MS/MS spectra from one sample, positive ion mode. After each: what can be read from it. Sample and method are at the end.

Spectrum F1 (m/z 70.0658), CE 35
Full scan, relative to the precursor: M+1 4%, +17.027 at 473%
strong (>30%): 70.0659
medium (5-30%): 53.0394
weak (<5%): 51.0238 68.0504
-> Best ion formula, uncertain: C4H8N+. (p = 0.63). RT = 21.8 min.
Peaks: 70.0659 = C4H8N+ (precursor) | 53.0394 = C4H5+ (loss of NH3)

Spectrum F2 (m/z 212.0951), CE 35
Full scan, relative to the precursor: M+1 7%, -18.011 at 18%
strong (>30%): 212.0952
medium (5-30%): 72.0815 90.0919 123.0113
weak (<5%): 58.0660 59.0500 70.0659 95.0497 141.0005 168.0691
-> Composition C7H18NO4S+; not identified further. (p = 1.00). RT = 21.7 min.
Structure candidates for C7H17NO4S [M+H]+, most likely first: C[N+](C)(CCO)CCCS(=O)(=O)[O-] (30%) | none of these (70%)
Peaks: 212.0952 = C7H18NO4S+ (precursor) | 168.0691 = C5H14NO3S+ (loss of C2H4O) | 123.0113 = C3H7O3S+ (loss of C4H11NO) | 95.0497 = C6H7O+ | 90.0919 = C4H12NO+ | 72.0815 = C4H10N+ | 70.0659 = C4H8N+ | 59.0500 = C3H7O+ | 58.0660 = C3H8N+

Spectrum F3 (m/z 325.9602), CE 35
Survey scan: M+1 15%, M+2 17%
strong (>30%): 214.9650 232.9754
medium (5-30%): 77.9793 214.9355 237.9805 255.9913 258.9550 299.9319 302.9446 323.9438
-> Likely inorganic or metal-containing ion. (p = 0.80). RT = 21.6 min

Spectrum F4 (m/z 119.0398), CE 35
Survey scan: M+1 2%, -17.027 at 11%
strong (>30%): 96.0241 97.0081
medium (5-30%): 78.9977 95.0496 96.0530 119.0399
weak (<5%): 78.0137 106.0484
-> Likely aluminium adduct ion: AlC2H8N2O2+. (p = 0.55). RT = 22.1 min

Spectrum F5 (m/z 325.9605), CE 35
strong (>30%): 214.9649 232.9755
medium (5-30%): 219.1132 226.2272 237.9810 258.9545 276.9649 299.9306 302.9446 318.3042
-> Likely inorganic or metal-containing ion. (p = 0.80). RT = 22.0 min

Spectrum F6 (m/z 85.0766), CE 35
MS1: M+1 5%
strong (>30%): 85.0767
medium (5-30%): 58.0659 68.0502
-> Likely formula C4H8N2 ([M+H]+, ion C4H9N2+). (p = 0.81). RT = 21.7 min.
Peaks: 85.0767 = C4H9N2+ (precursor) | 68.0502 = C4H6N+ (loss of NH3) | 58.0659 = C3H8N+ (loss of HCN)

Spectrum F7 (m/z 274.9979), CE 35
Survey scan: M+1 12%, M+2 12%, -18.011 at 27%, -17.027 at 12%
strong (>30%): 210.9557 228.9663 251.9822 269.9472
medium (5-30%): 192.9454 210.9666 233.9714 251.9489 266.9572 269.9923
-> Likely inorganic or metal-containing ion. (p = 0.80). RT = 23.3 min

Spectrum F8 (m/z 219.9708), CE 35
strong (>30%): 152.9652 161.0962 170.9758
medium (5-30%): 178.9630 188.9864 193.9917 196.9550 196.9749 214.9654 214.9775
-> Likely inorganic or metal-containing ion. (p = 0.80) The spectrum may be mixed. RT = 21.3 min

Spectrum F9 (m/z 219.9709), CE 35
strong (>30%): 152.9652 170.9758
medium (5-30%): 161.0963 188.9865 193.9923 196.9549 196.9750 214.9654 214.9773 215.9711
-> Likely inorganic or metal-containing ion. (p = 0.80). RT = 22.9 min

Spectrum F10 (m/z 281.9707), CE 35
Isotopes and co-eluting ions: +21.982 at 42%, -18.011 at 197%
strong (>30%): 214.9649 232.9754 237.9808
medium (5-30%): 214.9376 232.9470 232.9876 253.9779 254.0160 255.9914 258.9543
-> Likely inorganic or metal-containing ion. (p = 0.80). RT = 21.3 min

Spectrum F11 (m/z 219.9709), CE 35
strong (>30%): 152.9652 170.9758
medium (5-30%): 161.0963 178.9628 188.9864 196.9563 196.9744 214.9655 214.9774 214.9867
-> Likely inorganic or metal-containing ion. (p = 0.80). RT = 23.4 min

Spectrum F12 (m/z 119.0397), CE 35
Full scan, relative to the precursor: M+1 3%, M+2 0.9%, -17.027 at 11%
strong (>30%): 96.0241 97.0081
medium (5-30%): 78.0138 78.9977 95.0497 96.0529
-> Likely aluminium adduct ion: AlC2H8N2O2+. (p = 0.55). RT = 23.5 min

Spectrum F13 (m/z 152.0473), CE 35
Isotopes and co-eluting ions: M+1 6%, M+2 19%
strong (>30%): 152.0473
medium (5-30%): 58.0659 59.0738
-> Likely formula C6H11NO ([M+K]+, ion C6H11KNO+). This ion alone may not settle the call. (p = 0.74). RT = 22.4 min.
Peaks: 152.0473 = C6H11KNO+ (precursor) | 58.0659 = C3H8N+ (loss of C3H3KO)

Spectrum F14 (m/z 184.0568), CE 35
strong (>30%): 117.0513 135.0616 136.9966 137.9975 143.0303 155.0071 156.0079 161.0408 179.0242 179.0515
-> Not annotated. The spectrum may be mixed. RT = 23.2 min

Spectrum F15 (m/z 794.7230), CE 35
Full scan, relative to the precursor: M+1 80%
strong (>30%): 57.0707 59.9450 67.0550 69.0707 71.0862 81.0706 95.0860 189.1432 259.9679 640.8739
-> Best ion formula, uncertain: C49H96NO6+. RT = 23.4 min

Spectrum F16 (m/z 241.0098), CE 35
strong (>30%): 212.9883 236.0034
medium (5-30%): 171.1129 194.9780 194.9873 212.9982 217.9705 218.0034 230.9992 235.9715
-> No annotation. The spectrum may be mixed. RT = 21.1 min

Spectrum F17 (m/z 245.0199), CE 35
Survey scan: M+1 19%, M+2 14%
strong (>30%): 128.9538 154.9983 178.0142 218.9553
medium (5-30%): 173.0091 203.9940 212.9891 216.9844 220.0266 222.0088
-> No confident match or formula. RT = 20.8 min

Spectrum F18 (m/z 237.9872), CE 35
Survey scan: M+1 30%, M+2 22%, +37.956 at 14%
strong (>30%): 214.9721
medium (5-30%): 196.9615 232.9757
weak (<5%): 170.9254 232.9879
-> Likely inorganic or metal-containing ion. (p = 0.80). RT = 22.3 min

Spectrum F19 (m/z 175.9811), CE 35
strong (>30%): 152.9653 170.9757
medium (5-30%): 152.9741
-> Likely inorganic or metal-containing ion. (p = 0.80). RT = 22.1 min

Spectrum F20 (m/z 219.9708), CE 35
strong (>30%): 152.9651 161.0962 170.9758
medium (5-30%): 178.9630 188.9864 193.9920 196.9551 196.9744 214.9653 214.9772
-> Likely inorganic or metal-containing ion. (p = 0.80) The spectrum may be mixed. RT = 22.3 min

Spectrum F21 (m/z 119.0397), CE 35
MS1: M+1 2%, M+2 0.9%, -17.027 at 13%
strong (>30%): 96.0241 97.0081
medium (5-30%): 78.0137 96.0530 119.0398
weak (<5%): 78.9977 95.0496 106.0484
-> Likely aluminium adduct ion: AlC2H8N2O2+. (p = 0.55). RT = 21.3 min

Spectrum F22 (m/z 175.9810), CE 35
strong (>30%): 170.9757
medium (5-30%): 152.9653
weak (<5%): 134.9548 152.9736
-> Likely inorganic or metal-containing ion. (p = 0.80). RT = 21.6 min

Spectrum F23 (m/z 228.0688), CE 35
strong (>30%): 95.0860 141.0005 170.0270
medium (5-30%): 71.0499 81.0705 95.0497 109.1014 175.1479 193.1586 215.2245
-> Likely formula C10H13NO3S ([M+H]+, ion C10H14NO3S+). (p = 0.89) The spectrum may be mixed. RT = 22.5 min.
Structure candidates for C10H13NO3S [M+H]+, most likely first: N-(3-oxobutyl)benzenesulfonamide, CC(=O)CCNS(=O)(=O)c1ccccc1 (16%) | none of these (84%)
Peaks: 170.0270 = C7H8NO2S+ (loss of C3H6O) | 141.0005 = C6H5O2S+ (loss of C4H9NO) | 109.1014 = C8H13+ | 95.0860 = C7H11+ | 95.0497 = C6H7O+ | 81.0705 = C6H9+ | 71.0499 = C4H7O+

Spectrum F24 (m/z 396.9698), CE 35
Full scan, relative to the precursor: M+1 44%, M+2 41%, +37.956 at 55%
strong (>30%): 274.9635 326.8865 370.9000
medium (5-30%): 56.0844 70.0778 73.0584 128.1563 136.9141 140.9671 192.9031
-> Likely inorganic or metal-containing ion. (p = 0.65). RT = 20.9 min

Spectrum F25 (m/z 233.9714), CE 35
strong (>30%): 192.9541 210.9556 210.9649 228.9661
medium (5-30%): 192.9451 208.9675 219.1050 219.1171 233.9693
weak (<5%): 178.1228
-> Likely inorganic or metal-containing ion. (p = 0.65) The spectrum may be mixed. RT = 22.9 min

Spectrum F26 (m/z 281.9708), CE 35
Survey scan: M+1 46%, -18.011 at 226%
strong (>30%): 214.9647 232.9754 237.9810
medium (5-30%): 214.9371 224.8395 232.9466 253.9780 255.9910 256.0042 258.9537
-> Likely inorganic or metal-containing ion. (p = 0.80). RT = 23.0 min

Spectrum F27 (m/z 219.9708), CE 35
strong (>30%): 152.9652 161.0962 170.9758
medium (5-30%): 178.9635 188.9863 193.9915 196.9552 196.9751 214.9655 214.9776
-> Likely inorganic or metal-containing ion. (p = 0.80) The spectrum may be mixed. RT = 20.9 min

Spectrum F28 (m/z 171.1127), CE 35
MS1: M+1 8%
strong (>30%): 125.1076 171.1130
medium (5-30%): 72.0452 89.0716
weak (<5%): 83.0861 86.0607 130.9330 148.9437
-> Likely formula C8H14N2O2 ([M+H]+, ion C8H15N2O2+). (p = 0.83). RT = 22.5 min.
Peaks: 171.1130 = C8H15N2O2+ (precursor) | 125.1076 = C7H13N2+ (loss of CH2O2) | 89.0716 = C3H9N2O+ (loss of C5H6O) | 86.0607 = C4H8NO+ (loss of C4H7NO) | 83.0861 = C6H11+ (loss of C2H4N2O2) | 72.0452 = C3H6NO+ (loss of C5H9NO)

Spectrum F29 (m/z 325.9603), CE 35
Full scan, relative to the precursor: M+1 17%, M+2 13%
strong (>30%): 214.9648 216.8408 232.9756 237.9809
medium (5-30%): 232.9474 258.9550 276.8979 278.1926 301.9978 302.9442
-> Likely inorganic or metal-containing ion. (p = 0.80). RT = 22.5 min

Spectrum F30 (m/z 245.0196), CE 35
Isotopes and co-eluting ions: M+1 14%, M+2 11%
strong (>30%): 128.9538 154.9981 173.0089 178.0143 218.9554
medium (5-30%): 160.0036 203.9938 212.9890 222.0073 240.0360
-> Not annotated. RT = 22.7 min

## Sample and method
Acquired on: Q Exactive
Material: standard mix of compounds in water
Run type: standard
Method: HILIC positive mode DDA
Run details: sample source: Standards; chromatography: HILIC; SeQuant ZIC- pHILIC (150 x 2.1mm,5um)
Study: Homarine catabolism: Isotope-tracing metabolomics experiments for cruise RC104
